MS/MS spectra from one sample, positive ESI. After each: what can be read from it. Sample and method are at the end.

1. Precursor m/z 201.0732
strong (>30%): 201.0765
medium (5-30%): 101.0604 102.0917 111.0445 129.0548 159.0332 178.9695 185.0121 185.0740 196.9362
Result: By mass alone: 101.0604 C5H9O2+. Elutes at 0.8 min.

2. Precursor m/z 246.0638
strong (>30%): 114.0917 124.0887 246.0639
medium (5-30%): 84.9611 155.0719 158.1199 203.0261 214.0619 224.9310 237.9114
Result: Unknown. Elutes at 1.1 min.

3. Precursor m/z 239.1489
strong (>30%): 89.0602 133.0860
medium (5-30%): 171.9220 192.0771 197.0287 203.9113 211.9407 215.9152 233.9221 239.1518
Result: [M+H]+ of C10H22O6; a weak lead is pentaethylene glycol, OCCOCCOCCOCCOCCO or something close to it. Elutes at 0.8 min.
Structure candidates for C10H22O6 [M+H]+, most likely first: 0.43 pentaethylene glycol, OCCOCCOCCOCCOCCO | 0.57 something else
Peaks: 89.0602: C4H9O2+ loss of C6H14O4 | 133.0860: C6H13O3+ loss of C4H10O3 | 239.1518: C10H23O6+ (precursor)

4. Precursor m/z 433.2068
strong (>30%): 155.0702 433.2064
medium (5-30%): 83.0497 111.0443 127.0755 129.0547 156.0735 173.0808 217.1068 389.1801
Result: Tentatively 1,4,7,14,17,20-hexaoxacyclohexacosane-8,13,21,26-tetrone, O=C1CCCCC(=O)OCCOCCOC(=O)CCCCC(=O)OCCOCCO1 (C20H32O10, [M+H]+). Class: Carboxylic acids and derivatives. Elutes at 1.0 min.
Structure candidates for C20H32O10 [M+H]+, most likely first: 0.67 1,4,7,14,17,20-hexaoxacyclohexacosane-8,13,21,26-tetrone, O=C1CCCCC(=O)OCCOCCOC(=O)CCCCC(=O)OCCOCCO1 | 0.33 something else
Peaks: 83.0497: C5H7O+ | 111.0443: C6H7O2+ | 127.0755: C7H11O2+ | 129.0547: C6H9O3+ | 173.0808: C8H13O4+ | 217.1068: C10H17O5+ | 389.1801: C18H29O9+ loss of C2H4O | 433.2064: C20H33O10+ (precursor)

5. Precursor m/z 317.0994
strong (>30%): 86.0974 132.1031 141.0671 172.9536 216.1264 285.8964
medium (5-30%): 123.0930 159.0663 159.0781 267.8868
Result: Neutral losses: C6H8O6 to 141.0671. By mass alone: 132.1031 C6H14NO2+, 86.0974 C5H12N+. Commonly read as 86.0974 (leucine or isoleucine immonium), though other structures fit. Elutes at 1.0 min.

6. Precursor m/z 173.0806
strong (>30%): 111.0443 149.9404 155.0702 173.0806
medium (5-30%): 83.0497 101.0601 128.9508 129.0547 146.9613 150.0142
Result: Best ion formula, uncertain: C8H13O4+. Possibly formed in the source. Elutes at 1.1 min.

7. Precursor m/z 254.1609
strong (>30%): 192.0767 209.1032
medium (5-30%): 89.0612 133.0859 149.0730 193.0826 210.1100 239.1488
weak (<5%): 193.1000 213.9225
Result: Best ion formula, uncertain: C10H24NO6+. This spectrum alone may not be enough to confirm it. Much of the strong signal is not assigned to this ion. Elutes at 0.8 min.

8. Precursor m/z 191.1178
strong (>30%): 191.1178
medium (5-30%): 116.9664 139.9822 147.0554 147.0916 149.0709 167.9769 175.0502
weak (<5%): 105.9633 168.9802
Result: Best ion formula, uncertain: C11H15N2O+. A better scan would help confirm this. Elutes at 0.9 min.

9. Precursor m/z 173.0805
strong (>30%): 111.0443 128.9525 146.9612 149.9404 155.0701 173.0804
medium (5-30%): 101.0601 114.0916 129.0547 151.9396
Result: Best ion formula, uncertain: C8H13O4+. Elutes at 1.0 min.

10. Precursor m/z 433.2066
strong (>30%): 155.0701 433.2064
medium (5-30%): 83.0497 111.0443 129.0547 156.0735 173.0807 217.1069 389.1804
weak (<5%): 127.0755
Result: Tentatively 1,4,7,14,17,20-hexaoxacyclohexacosane-8,13,21,26-tetrone, O=C1CCCCC(=O)OCCOCCOC(=O)CCCCC(=O)OCCOCCO1 (C20H32O10, [M+H]+). Class: Carboxylic acids and derivatives. Elutes at 0.9 min.
Structure candidates for C20H32O10 [M+H]+, most likely first: 0.67 1,4,7,14,17,20-hexaoxacyclohexacosane-8,13,21,26-tetrone, O=C1CCCCC(=O)OCCOCCOC(=O)CCCCC(=O)OCCOCCO1 | 0.33 something else
Peaks: 83.0497: C5H7O+ | 111.0443: C6H7O2+ | 127.0755: C7H11O2+ | 129.0547: C6H9O3+ | 173.0807: C8H13O4+ | 217.1069: C10H17O5+ | 389.1804: C18H29O9+ loss of C2H4O | 433.2064: C20H33O10+ (precursor)

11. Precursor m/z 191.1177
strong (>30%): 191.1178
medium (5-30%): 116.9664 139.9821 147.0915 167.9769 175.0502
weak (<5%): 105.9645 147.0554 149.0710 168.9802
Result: Best ion formula, uncertain: C11H15N2O+. A better scan would help confirm this. Elutes at 1.0 min.

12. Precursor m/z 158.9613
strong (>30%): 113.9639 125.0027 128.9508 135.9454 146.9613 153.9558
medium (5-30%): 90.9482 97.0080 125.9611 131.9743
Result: Likely inorganic or metal-containing ion. Elutes at 0.8 min.

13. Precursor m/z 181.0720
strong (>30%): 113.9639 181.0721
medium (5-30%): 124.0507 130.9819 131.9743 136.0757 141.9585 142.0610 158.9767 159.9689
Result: Likely formula C7H8N4O2 ([M+H]+, ion C7H9N4O2+). Elutes at 0.8 min.

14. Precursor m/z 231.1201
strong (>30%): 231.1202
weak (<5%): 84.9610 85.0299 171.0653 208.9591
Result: Best ion formula, uncertain: C9H20NaO5+. A better scan would help confirm this. Elutes at 1.1 min.

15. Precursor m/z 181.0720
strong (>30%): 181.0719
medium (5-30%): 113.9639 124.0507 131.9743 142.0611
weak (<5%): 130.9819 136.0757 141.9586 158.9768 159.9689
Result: Likely Theophylline, Cn1c(=O)c2[nH]cnc2n(C)c1=O (C7H8N4O2, [M+H]+). Class: Imidazopyrimidines. Elutes at 0.9 min.
Structure candidates for C7H8N4O2 [M+H]+, most likely first: 0.83 Theophylline, Cn1c(=O)c2[nH]cnc2n(C)c1=O | 0.07 Paraxanthine, Cn1c(O)nc2ncn(C)c2c1=O | 0.10 something else
Peaks: 124.0507: C5H6N3O+ loss of C2H3NO | 136.0757: C6H8N4+• | 142.0611: C5H8N3O2+ loss of C2HN | 181.0719: C7H9N4O2+ (precursor)

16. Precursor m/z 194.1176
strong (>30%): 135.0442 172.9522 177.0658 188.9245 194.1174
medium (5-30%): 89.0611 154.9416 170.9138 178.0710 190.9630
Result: Composition C11H16NO2+; not identified further. Much of the strong signal is not assigned to this ion. Elutes at 1.1 min.

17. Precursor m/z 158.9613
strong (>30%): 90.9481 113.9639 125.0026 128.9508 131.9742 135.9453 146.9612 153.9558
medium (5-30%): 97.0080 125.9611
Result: Likely inorganic or metal-containing ion. Elutes at 0.9 min.

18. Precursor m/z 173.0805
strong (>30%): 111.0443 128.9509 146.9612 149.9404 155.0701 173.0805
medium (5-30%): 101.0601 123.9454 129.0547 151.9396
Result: Best ion formula, uncertain: C8H13O4+. Possibly formed in the source. Much of the strong signal is not assigned to this ion. Elutes at 0.9 min.

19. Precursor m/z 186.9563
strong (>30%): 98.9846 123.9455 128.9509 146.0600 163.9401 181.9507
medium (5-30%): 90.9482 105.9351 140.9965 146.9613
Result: Likely inorganic or metal-containing ion. Elutes at 1.1 min.

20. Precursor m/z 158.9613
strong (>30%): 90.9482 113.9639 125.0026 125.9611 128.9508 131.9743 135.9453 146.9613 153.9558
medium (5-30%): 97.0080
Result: Likely inorganic or metal-containing ion. Elutes at 1.0 min.

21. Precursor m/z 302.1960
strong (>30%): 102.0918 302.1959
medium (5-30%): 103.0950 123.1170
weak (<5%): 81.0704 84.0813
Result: Tentatively CC1(C)CC(OC(=O)CCC(=O)O)CC(C)(C)N1CCO (C15H27NO5, [M+H]+). Elutes at 0.9 min.
Structure candidates for C15H27NO5 [M+H]+, most likely first: 0.66 CC1(C)CC(OC(=O)CCC(=O)O)CC(C)(C)N1CCO | 0.05 CC1(C)CC(O)CC(C)(C)N1CCOC(=O)CCC(=O)O | 0.04 CCON1C(C)(C)CC(OC(=O)CCC(=O)O)CC1(C)C | 0.03 CC(O)N1C(C)(C)CC(OC(=O)CCC(=O)O)CC1(C)C | 0.22 something else
Peaks: 81.0704: C6H9+ | 84.0813: C5H10N+ | 102.0918: C5H12NO+ | 123.1170: C9H15+ loss of C6H13NO5 | 302.1959: C15H28NO5+ (precursor)

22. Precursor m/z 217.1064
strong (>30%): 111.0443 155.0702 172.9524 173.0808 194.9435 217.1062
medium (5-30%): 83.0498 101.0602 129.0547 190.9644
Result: Tentative formulas, best first: C10H17O5+ 0.86. If right, neutral C10H16O5, [M+H]+. Under C10H17O5+: fragments: 173.0808 C8H13O4+, 129.0547 C6H9O3+, 111.0443 C6H7O2+, 101.0602 C5H9O2+, 83.0498 C5H7O+. Elutes at 1.1 min.

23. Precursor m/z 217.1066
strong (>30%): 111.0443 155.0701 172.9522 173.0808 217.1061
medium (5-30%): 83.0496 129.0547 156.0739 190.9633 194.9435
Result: Tentative formulas, best first: C10H17O5+ 0.88. If right, neutral C10H16O5, [M+H]+. Under C10H17O5+: main product ions: 173.0808 C8H13O4+, 129.0547 C6H9O3+, 111.0443 C6H7O2+, 83.0496 C5H7O+. Elutes at 0.9 min.

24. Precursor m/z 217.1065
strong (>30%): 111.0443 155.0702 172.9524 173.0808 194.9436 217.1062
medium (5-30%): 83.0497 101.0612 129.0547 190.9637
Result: Tentatively Lactone G (AA-DEG), O=C1CCCCC(=O)OCCOCCO1 (C10H16O5, [M+H]+). A better scan would help confirm this. Elutes at 1.0 min.
Structure candidates for C10H16O5 [M+H]+, most likely first: 0.70 Lactone G (AA-DEG), O=C1CCCCC(=O)OCCOCCO1 | 0.30 something else
Peaks: 83.0497: C5H7O+ loss of C5H10O4 | 111.0443: C6H7O2+ loss of C4H10O3 | 129.0547: C6H9O3+ loss of C4H8O2 | 173.0808: C8H13O4+ loss of C2H4O | 217.1062: C10H17O5+ (precursor)

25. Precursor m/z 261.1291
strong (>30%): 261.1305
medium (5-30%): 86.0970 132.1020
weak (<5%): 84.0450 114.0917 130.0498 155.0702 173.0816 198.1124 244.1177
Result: By mass alone: 86.0970 C5H12N+, 84.0450 C4H6NO+. Commonly read as 86.0970 (leucine or isoleucine immonium), 84.0450 (glutamate or glutamine fragment), though other structures fit. Elutes at 0.9 min.

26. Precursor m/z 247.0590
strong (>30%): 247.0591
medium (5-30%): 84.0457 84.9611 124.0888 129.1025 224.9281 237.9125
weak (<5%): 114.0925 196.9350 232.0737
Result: Best ion formula, uncertain: C9H12KN4O2+. Another ion of the same compound would help confirm this. Elutes at 1.0 min.

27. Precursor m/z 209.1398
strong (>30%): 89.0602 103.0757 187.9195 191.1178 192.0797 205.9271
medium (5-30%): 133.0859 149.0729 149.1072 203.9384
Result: Likely COCCOCCOCCOCCO (C9H20O5, [M+H]+). Much of the strong signal is not assigned to this ion. Elutes at 1.1 min.

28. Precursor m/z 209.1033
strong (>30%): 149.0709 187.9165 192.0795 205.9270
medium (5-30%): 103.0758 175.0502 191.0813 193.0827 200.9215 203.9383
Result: Best ion formula, uncertain: C9H13N4O2+. A better scan would help confirm this. Elutes at 0.9 min.

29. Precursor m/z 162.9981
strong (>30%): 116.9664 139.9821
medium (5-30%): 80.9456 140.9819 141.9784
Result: Likely inorganic or metal-containing ion. Elutes at 1.0 min.

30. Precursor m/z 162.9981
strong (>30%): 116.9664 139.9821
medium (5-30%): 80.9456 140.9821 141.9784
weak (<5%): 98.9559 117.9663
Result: Likely inorganic or metal-containing ion. Elutes at 1.1 min.

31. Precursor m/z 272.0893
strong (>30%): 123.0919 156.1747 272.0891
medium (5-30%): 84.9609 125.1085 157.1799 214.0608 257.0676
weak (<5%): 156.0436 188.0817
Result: By mass alone: 123.0919 C7H11N2+. Elutes at 1.0 min.

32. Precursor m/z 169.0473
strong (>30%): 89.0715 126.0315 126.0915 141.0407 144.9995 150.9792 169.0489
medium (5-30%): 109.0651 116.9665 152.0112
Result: By mass alone: 89.0715 C3H9N2O+. Elutes at 0.9 min.

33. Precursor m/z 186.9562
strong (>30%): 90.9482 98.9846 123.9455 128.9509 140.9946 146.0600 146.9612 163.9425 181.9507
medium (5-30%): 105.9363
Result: Likely inorganic or metal-containing ion. Elutes at 0.9 min.

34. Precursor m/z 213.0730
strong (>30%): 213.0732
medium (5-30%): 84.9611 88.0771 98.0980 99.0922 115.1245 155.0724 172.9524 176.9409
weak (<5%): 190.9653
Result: Best ion formula, uncertain: C8H14NaO5+. A better scan would help confirm this. Elutes at 1.1 min.

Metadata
Sample origin: Homo sapiens
Acquired on: Q Exactive
Study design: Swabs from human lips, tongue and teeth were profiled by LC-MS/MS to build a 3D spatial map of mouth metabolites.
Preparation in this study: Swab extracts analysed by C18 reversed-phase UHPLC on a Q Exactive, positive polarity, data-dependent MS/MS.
Method: C18 RP-UHPLC, Q Exactive, positive mode
Material: mouth swab
Project: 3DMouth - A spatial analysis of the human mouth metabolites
Keywords: Human, Swab, Mouth, Teeth
